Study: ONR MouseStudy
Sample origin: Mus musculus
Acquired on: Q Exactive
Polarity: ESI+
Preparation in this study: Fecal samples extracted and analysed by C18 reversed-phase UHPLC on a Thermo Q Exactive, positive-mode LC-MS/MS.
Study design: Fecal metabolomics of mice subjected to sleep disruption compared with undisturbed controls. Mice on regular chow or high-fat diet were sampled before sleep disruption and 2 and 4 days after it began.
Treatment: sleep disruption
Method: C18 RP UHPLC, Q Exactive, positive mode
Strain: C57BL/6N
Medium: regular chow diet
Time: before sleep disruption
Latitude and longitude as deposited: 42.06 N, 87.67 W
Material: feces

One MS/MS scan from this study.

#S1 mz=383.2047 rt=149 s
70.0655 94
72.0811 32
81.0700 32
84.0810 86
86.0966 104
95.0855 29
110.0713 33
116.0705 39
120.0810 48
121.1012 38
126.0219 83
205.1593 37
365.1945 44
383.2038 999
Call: Precursor loses H2O to 365.1945. Fragments with one fitting formula: 120.0810 C8H10N+, 116.0705 C5H10NO2+, 95.0855 C7H11+, 86.0966 C5H12N+, 84.0810 C5H10N+, 81.0700 C6H9+, 72.0811 C4H10N+, 70.0655 C4H8N+. Tentative formulas, best first: C14H32N4O6P+ 0.15.
